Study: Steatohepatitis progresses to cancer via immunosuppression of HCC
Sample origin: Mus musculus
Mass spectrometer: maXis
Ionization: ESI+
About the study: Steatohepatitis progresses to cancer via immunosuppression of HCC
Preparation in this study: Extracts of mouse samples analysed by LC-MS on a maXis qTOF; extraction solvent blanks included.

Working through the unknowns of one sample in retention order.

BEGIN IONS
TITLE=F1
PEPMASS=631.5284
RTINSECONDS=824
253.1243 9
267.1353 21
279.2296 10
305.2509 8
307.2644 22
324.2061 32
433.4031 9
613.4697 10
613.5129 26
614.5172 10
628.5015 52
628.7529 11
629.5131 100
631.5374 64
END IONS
Ion formula probably C40H71O5+. This scan alone may not settle the call.

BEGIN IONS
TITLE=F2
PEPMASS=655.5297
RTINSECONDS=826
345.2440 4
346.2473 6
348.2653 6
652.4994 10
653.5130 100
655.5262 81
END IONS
Ion formula probably C42H71O5+. This scan alone may not settle the call.

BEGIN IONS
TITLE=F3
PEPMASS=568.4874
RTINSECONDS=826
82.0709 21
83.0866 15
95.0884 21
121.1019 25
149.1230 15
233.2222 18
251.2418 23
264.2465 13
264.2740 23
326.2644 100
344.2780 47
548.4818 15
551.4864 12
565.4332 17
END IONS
Precursor loses HF to 548.4818. Low-mass fragments fit 121.1019 C9H13+.

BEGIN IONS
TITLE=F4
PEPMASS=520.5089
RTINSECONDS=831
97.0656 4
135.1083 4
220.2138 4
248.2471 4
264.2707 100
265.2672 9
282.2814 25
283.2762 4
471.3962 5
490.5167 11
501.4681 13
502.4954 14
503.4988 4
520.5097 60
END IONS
Ion formula probably C34H66NO2+.

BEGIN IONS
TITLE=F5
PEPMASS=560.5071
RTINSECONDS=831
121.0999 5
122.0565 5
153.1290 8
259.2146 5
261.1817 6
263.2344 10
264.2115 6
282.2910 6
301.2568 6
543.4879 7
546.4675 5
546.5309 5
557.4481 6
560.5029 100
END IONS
Ion formula probably C36H66NO3+. This scan alone may not settle the call.

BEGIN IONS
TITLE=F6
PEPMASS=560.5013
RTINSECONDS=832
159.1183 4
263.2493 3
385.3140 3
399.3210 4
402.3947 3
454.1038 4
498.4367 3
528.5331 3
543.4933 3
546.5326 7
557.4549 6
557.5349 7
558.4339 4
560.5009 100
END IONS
The ion is C34H67NNaO3+. Another ion of the same compound would help confirm this.

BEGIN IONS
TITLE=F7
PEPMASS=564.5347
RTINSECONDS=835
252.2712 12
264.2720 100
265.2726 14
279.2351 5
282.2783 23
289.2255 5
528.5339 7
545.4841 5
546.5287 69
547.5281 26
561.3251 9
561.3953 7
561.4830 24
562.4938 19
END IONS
The ion is C36H70NO3+. This scan alone may not settle the call. Much of the strong signal is not assigned to this ion.

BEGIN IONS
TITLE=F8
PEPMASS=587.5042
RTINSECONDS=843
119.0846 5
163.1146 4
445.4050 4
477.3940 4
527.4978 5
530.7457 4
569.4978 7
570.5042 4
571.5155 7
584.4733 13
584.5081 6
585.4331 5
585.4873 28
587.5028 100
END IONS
Ion formula probably C38H67O4+.

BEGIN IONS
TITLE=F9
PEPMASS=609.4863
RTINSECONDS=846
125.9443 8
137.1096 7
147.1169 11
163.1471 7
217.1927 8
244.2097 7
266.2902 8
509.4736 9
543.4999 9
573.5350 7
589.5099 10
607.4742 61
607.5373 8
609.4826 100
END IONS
Ion formula probably C38H66NaO4+. Another ion of the same compound would help confirm this.

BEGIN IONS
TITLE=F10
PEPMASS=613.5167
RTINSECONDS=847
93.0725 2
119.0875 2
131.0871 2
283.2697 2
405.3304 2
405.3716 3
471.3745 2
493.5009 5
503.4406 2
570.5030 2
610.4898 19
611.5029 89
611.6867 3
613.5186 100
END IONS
Candidate ion formulas, none certain: C35H69N2O6+ (53% of fragment height).

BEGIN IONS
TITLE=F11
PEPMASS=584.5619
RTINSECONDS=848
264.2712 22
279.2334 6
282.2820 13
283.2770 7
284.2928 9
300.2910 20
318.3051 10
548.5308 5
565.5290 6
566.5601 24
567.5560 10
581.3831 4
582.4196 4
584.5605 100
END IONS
The ion is C36H74NO4+.

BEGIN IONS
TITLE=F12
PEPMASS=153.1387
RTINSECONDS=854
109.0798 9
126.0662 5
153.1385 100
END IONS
Ion formula probably C9H17N2+. This scan alone may not settle the call.

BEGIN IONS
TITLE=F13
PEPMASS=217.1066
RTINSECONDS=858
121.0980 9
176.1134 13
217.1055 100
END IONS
Likely inorganic or metal-containing ion. This scan alone may not settle the call.

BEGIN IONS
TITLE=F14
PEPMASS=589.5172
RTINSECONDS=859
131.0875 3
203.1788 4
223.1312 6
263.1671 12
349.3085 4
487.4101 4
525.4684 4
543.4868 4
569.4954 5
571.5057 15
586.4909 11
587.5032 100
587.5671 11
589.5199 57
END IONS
Ion formula probably C38H69O4+. This scan alone may not settle the call.

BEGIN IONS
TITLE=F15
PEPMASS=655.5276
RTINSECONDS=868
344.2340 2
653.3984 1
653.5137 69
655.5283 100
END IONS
Ion formula probably C40H72NaO5+. This scan alone may not settle the call.

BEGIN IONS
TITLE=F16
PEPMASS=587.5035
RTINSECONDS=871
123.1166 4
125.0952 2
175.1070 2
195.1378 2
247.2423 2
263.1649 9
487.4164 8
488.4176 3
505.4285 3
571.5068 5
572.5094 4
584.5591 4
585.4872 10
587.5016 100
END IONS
Ion formula probably C38H67O4+. This scan alone may not settle the call.

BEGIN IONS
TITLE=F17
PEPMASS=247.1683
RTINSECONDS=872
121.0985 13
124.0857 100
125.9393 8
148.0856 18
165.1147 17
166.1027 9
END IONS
Ion formula probably C12H19N6+. This scan alone may not settle the call.

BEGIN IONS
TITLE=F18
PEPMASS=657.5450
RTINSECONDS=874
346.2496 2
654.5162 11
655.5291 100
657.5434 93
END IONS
Ion formula probably C40H74NaO5+. This scan alone may not settle the call.

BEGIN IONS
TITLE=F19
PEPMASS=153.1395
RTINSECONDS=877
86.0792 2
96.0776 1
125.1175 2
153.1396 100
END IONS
Ion formula probably C9H17N2+.

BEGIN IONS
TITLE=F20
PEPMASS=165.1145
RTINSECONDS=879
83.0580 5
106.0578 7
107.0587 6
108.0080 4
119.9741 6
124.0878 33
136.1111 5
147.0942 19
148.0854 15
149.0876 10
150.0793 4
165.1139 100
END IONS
The ion is C8H13N4+. This scan alone may not settle the call.

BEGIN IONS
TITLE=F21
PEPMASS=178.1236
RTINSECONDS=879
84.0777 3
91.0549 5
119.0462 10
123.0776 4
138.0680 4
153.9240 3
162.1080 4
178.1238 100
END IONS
Ion formula probably C11H16NO+.

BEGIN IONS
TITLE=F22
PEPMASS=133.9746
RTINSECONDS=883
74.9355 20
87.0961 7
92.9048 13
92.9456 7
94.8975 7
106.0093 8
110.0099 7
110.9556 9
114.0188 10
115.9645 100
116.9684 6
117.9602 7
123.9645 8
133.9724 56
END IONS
Likely inorganic or metal-containing ion.

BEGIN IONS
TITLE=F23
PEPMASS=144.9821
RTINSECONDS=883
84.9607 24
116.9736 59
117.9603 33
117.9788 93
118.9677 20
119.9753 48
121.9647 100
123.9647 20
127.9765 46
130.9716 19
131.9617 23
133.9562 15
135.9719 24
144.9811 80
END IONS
Likely inorganic or metal-containing ion.

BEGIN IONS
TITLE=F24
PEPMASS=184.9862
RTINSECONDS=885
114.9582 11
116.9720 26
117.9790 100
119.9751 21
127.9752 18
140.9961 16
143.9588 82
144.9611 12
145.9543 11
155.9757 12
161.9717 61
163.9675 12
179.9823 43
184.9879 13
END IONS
Likely inorganic or metal-containing ion.

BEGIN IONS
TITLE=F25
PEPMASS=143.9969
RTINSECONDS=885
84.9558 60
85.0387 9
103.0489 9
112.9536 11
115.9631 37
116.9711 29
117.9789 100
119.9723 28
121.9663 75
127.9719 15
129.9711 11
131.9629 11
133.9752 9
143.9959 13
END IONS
Likely inorganic or metal-containing ion.

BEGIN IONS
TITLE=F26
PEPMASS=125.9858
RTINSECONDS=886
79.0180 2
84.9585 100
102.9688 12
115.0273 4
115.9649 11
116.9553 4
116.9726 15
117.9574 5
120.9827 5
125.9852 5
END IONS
Likely inorganic or metal-containing ion.

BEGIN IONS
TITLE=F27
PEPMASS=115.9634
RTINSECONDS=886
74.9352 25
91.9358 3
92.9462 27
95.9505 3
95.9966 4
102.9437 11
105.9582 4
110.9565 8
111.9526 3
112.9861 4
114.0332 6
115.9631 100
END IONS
Likely inorganic or metal-containing ion. This scan alone may not settle the call.

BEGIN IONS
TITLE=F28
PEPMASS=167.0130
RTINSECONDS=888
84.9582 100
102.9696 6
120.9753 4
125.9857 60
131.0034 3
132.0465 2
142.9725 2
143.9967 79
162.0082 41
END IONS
Likely inorganic or metal-containing ion.

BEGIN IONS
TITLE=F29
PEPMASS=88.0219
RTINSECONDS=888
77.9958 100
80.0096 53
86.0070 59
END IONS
The ion is C3H6NS+. This scan alone may not settle the call.
